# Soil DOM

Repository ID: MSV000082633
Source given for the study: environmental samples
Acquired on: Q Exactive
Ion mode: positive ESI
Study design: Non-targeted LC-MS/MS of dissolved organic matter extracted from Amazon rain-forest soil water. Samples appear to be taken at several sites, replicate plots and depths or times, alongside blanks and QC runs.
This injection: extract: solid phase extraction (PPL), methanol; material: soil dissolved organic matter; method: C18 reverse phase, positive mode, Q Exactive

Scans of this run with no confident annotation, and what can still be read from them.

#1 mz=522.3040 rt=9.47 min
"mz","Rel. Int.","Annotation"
"81.0698","365","C6H9+"
"93.0694","341","C7H9+"
"95.0852","999","C7H11+"
"107.0850","758","C8H11+"
"109.1008","812","C8H13+"
"119.0850","407","C9H11+"
"133.1003","728","C10H13+"
"135.1159","708","C10H15+"
"137.0954","394","C9H13O+"
"147.1168","671","C11H15+"
"165.0903","320","C10H13O2+"
"173.0952","332","C12H13O+"
"173.1320","352","C13H17+"
"175.1111","710","C12H15O+"
"185.1317","370","C14H17+"
"187.1474","357","C14H19+"
"189.1262","432","C13H17O+"
"455.2419","324","C27H35O6+"
"475.2251","365",""
"479.2183","335",""
"487.2683","409","C28H39O7+"
"490.2472","765",""
Best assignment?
Ion C28H44NO8+, likely [M+NH4]+ of C28H40O8; structure open. Confidence 0.83.

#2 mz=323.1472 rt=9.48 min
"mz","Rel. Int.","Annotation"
"171.0797","82","C12H11O+"
"189.0538","71","C11H9O3+"
"189.0900","139","C12H13O2+"
"195.1004","87","C11H15O3+"
"197.0799","171","C10H13O4+"
"199.0744","301",""
"203.1057","125","C13H15O2+"
"211.0592","214","C10H11O5+"
"213.0902","104","C14H13O2+"
"217.0851","481","C13H13O3+"
"221.0801","100","C12H13O4+"
"227.0695","201","C14H11O3+"
"231.1006","672","C14H15O3+"
"235.0955","127","C13H15O4+"
"241.0846","104","C15H13O3+"
"245.1163","94","C15H17O3+"
"247.0956","70","C14H15O4+"
"249.1110","156","C14H17O4+"
"259.0952","504","C15H15O4+"
"263.1265","345","C15H19O4+"
"273.1110","124","C16H17O4+"
"291.1212","999","C16H19O5+"
Identity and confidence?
[M+H]+ of C17H22O6; a weak lead is COC(=O)CCC(C)=CCC1=C(C)C(=O)C(OC)=C(OC)C1=O or something close to it. Confidence 0.51.
Structure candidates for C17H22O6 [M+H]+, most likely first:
- COC(=O)CCC(C)=CCC1=C(C)C(=O)C(OC)=C(OC)C1=O, p=35%
- COC(=O)C1CCC(C2=C(C)C(=O)C(OC)=C(OC)C2=O)CC1, p=3%
- none of these, p=62%

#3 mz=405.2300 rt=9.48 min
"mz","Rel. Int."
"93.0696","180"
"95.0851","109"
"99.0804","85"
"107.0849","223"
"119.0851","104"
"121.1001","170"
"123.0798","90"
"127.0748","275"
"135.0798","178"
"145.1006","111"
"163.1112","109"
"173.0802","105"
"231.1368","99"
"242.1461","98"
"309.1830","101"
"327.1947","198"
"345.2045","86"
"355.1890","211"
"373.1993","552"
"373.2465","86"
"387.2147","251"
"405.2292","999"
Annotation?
The ion is C29H29N2+. A better scan would help confirm this.

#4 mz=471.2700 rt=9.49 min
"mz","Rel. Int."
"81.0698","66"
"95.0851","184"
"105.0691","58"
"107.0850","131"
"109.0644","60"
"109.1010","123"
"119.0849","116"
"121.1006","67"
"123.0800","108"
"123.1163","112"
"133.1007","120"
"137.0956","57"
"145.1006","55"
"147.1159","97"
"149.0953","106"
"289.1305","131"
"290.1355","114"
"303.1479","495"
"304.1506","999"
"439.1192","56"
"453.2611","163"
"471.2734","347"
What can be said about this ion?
Ion formula probably C28H39O6+. A better scan would help confirm this.

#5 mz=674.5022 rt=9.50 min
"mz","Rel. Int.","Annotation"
"87.0434","17",""
"89.0590","13",""
"97.0642","16",""
"99.0800","51","C6H11O+"
"101.0957","47","C6H13O+"
"115.0749","138","C6H11O2+"
"115.8741","11",""
"117.0905","999","C6H13O2+"
"133.1003","12",""
"175.1320","438","C9H19O3+"
"233.1741","98","C12H25O4+"
"291.2159","19",""
"294.0657","12",""
"349.2617","14",""
"447.3423","25",""
What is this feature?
Likely PPG (11), CC(O)COC(C)COC(C)COC(C)COC(C)COC(C)COC(C)COC(C)COC(C)COC(C)COC(C)CO (C33H68O12, [M+NH4]+). Class: Organooxygen compounds. Confidence 0.71.
Structure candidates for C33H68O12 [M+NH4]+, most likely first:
- PPG (11), CC(O)COC(C)COC(C)COC(C)COC(C)COC(C)COC(C)COC(C)COC(C)COC(C)COC(C)CO, p=71%
- none of these, p=29%

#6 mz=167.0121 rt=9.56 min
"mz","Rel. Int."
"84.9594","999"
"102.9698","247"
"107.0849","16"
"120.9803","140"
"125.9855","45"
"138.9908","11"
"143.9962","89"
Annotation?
Reads as inorganic or metal-containing ion. Confidence 0.80.

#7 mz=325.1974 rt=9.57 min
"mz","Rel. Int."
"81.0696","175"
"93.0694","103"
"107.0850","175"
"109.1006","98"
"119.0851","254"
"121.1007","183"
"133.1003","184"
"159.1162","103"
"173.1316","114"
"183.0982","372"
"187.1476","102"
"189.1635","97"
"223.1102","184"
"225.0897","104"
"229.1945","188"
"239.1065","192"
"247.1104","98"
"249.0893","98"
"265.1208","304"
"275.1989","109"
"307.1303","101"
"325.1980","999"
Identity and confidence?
By mass alone: 173.1316 C13H17+, 159.1162 C12H15+, 133.1003 C10H13+, 121.1007 C9H13+, 119.0851 C9H11+, 109.1006 C8H13+, 107.0850 C8H11+, 93.0694 C7H9+, 81.0696 C6H9+.

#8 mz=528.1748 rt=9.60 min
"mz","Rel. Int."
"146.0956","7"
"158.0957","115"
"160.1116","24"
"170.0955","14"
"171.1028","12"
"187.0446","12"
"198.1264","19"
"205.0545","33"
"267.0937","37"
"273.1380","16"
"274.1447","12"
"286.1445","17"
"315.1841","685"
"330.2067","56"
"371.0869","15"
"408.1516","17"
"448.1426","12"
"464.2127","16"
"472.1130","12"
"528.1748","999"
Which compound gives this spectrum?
By mass alone: 158.0957 C11H12N+. Tentative formulas, best first: C24H31N3NaO7S+ (97% of fragment height).

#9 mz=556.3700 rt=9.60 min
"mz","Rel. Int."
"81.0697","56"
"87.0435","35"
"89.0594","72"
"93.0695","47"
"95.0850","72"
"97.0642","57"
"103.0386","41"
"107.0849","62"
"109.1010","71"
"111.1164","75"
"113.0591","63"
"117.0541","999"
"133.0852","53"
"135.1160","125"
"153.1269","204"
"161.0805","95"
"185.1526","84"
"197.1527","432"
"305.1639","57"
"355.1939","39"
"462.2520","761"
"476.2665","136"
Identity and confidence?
By mass alone: 161.0805 C7H13O4+, 153.1269 C10H17O+, 135.1160 C10H15+, 133.0852 C6H13O3+, 117.0541 C5H9O3+, 113.0591 C6H9O2+, 111.1164 C8H15+, 109.1010 C8H13+, 107.0849 C8H11+, 97.0642 C6H9O+, 95.0850 C7H11+, 89.0594 C4H9O2+, 81.0697 C6H9+.

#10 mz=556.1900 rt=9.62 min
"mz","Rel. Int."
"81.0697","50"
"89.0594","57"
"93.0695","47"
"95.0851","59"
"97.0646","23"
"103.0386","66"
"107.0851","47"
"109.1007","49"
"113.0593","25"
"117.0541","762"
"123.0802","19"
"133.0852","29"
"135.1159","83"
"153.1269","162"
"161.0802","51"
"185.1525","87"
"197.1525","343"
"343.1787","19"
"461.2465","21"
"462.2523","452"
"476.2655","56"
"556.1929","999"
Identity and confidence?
By mass alone: 161.0802 C7H13O4+, 153.1269 C10H17O+, 135.1159 C10H15+, 117.0541 C5H9O3+, 109.1007 C8H13+, 107.0851 C8H11+, 103.0386 C4H7O3+, 95.0851 C7H11+, 93.0695 C7H9+, 89.0594 C4H9O2+, 81.0697 C6H9+.

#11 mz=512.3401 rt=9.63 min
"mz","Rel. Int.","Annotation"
"81.0697","68","C6H9+"
"83.0854","36",""
"87.0438","35",""
"89.0594","86","C4H9O2+"
"93.0695","42","C7H9+"
"95.0851","77","C7H11+"
"97.0643","37",""
"99.0437","57","C5H7O2+"
"107.0848","60","C8H11+"
"109.1007","73","C8H13+"
"111.0800","37",""
"111.1162","95","C8H15+"
"113.0595","69","C6H9O2+"
"117.0541","999","C5H9O3+"
"135.1162","118","C10H15+"
"153.1267","227","C10H17O+"
"161.0801","73","C7H13O4+"
"185.1524","82","C11H21O2+"
"197.1525","646","C12H21O2+"
"311.1690","46","C13H27O8+"
"375.1237","33",""
"512.3392","45","precursor"
What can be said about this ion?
Ion formula probably C24H50NO10+. Confidence 0.56.

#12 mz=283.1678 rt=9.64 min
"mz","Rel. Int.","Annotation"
"81.0697","56","C6H9+"
"93.0694","35",""
"95.0853","80","C7H11+"
"97.0643","41","C6H9O+"
"107.0851","29",""
"109.1007","107","C8H13+"
"117.0694","99","C9H9+"
"119.0848","29",""
"121.1008","59","C9H13+"
"133.1003","33",""
"135.1163","36",""
"137.0955","703","C9H13O+"
"145.0642","999","C10H9O+"
"145.1007","29",""
"173.1318","30",""
"183.1008","80",""
"215.1785","37",""
"223.1682","28",""
"233.1529","80","C15H21O2+"
"251.1989","61",""
"265.2147","32",""
"283.1676","259","precursor"
What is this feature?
Ion C19H23O2+, likely [M+H]+ of C19H22O2; structure open. Confidence 0.87.

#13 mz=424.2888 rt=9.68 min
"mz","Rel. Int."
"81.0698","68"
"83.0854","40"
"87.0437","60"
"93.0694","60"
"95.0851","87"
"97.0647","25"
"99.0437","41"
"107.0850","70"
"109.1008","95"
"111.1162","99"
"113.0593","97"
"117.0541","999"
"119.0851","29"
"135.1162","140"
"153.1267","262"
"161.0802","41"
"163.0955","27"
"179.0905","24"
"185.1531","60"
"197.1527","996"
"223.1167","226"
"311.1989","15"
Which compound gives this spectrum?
Tentative formulas, best first: C20H42NO8+ (100% of fragment height). If right, neutral C20H38O8, [M+NH4]+. If C20H42NO8+: fragments: 223.1167 C9H19O6+, 197.1527 C12H21O2+, 185.1531 C11H21O2+, 161.0802 C7H13O4+, 153.1267 C10H17O+, 135.1162 C10H15+, 117.0541 C5H9O3+, 113.0593 C6H9O2+, 111.1162 C8H15+, 109.1008 C8H13+, 107.0850 C8H11+, 99.0437 C5H7O2+, 95.0851 C7H11+, 93.0694 C7H9+, 87.0437 C4H7O2+, 81.0698 C6H9+.

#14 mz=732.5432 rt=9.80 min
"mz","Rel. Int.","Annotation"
"87.0439","13",""
"97.0645","29",""
"99.0801","65","C6H11O+"
"101.0957","30",""
"115.0749","140","C6H11O2+"
"117.0905","999","C6H13O2+"
"155.8754","13",""
"173.1151","14",""
"175.1321","380","C9H19O3+"
"233.1738","123","C12H25O4+"
"250.8567","13",""
"447.3466","29",""
"448.3450","16",""
Identity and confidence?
Likely PPG (12), CC(O)COC(C)COC(C)COC(C)COC(C)COC(C)COC(C)COC(C)COC(C)COC(C)COC(C)COC(C)CO (C36H74O13, [M+NH4]+). Confidence 0.89.
Structure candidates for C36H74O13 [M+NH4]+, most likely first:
- PPG (12), CC(O)COC(C)COC(C)COC(C)COC(C)COC(C)COC(C)COC(C)COC(C)COC(C)COC(C)COC(C)CO, p=89%
- none of these, p=11%

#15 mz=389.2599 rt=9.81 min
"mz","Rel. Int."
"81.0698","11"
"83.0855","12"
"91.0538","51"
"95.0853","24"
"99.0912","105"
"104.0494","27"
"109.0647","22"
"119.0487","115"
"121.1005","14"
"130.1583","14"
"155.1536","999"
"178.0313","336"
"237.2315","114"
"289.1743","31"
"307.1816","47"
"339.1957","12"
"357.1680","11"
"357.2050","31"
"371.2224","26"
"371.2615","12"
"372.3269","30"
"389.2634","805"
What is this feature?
Tentative formulas, best first: C23H37N2OS+ (79% of fragment height). If right, neutral C23H36N2OS, [M+H]+. If C23H37N2OS+: fragments: 307.1816 C17H27N2OS+, 237.2315 C15H29N2+, 178.0313 C9H8NOS+, 155.1536 C9H19N2+, 119.0487 C8H7O+, 99.0912 C5H11N2+, 91.0538 C7H7+.

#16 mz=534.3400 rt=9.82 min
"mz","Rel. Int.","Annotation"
"81.0696","54","C6H9+"
"95.0852","123","C7H11+"
"107.0853","61","C8H11+"
"109.0648","54","C7H9O+"
"109.1002","59","C8H13+"
"119.0848","120","C9H11+"
"121.1006","158","C9H13+"
"123.0796","52","C8H11O+"
"123.1160","62","C9H15+"
"133.1005","138","C10H13+"
"135.0798","132","C9H11O+"
"135.1157","60","C10H15+"
"147.0797","68","C10H11O+"
"147.1159","64","C11H15+"
"160.1115","180","C11H14N+"
"161.1318","59","C12H17+"
"171.1163","57","C13H15+"
"173.1313","56","C13H17+"
"174.1269","999","C12H16N+"
"188.1063","186","C12H14NO+"
"189.1273","97","C13H17O+"
"481.2942","138","C30H41O5+"
Which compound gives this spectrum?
Ion formula probably C30H48NO7+. Confidence 0.81.

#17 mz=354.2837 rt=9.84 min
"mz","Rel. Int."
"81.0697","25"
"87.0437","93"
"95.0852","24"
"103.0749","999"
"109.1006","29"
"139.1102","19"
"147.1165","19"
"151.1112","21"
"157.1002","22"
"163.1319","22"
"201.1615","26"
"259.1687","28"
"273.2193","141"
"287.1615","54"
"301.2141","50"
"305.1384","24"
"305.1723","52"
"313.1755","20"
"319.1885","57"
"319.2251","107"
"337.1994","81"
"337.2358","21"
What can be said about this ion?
By mass alone: 103.0749 C5H11O2+, 87.0437 C4H7O2+.

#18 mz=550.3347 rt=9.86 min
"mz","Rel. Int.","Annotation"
"91.0537","79","C7H7+"
"93.0697","82","C7H9+"
"95.0851","245","C7H11+"
"107.0853","245","C8H11+"
"109.0643","97","C7H9O+"
"109.1006","195","C8H13+"
"119.0849","211","C9H11+"
"121.1007","208","C9H13+"
"123.0800","86","C8H11O+"
"133.1003","114","C10H13+"
"135.1162","90","C10H15+"
"145.1006","111","C11H13+"
"147.1163","109","C11H15+"
"159.1162","169","C12H15+"
"173.1316","83","C13H17+"
"174.1271","999","C12H16N+"
"189.0901","83","C12H13O2+"
"189.1263","93","C13H17O+"
"205.1216","96","C13H17O2+"
"231.1367","87","C15H19O2+"
"447.3498","79",""
"515.2954","79",""
Identity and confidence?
Ion formula probably C30H48NO8+. Confidence 0.81.

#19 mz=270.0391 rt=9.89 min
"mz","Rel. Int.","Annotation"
"83.0855","6",""
"85.1007","8",""
"95.0854","8",""
"103.0541","9","C8H7+"
"109.1006","8",""
"113.0956","12",""
"121.0100","27","C7H5S+"
"130.1587","12",""
"135.0252","12","C8H7S+"
"136.0209","41","C7H6NS+"
"165.9769","72","C7H4NS2+"
"174.1273","10",""
"174.9202","6",""
"175.0048","7",""
"198.9575","54",""
"199.9657","30",""
"223.0445","34","C14H9NS+•"
"236.0521","195","C15H10NS+"
"237.0596","41","C15H11NS+•"
"270.0392","999","precursor"
What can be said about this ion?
Ion C15H12NS2+, likely [M+H]+ of C15H11NS2; structure open. Class: Benzothiazoles. Confidence 0.86.

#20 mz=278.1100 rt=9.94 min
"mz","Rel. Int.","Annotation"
"81.0697","146","C6H9+"
"83.0855","387","C6H11+"
"95.0852","177","C7H11+"
"97.0647","82","C6H9O+"
"97.1007","202","C7H13+"
"109.1007","86","C8H13+"
"111.0799","114","C7H11O+"
"119.8681","100",""
"123.1160","95","C9H15+"
"154.0493","787",""
"163.1468","196",""
"181.1581","127",""
"196.0417","128",""
"198.1842","381","C12H24NO+"
"278.1103","999","precursor"
Identity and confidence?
Ion formula probably C12H25BrNO+. A better scan would help confirm this. Confidence 0.69.
Structure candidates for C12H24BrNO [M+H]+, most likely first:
- 12-bromododecanamide, NC(=O)CCCCCCCCCCCBr, p=24%
- none of these, p=76%

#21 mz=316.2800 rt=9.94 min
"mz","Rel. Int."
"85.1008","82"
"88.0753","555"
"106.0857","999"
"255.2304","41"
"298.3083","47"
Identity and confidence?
By mass alone: 106.0857 C4H12NO2+, 88.0753 C4H10NO+, 85.1008 C6H13+.

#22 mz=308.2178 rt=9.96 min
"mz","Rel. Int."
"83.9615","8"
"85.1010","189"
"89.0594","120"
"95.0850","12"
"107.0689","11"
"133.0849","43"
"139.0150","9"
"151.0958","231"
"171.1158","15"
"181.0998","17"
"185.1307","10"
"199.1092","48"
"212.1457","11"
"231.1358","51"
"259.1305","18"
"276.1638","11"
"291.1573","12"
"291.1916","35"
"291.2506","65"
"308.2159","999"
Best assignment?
Losses from the precursor: NH3 to 291.1916. By mass alone: 151.0958 C6H15O4+, 95.0850 C7H11+, 89.0594 C4H9O2+, 85.1010 C6H13+. Often a marker: 89.0594 (polyethylene glycol unit); isomers are possible.
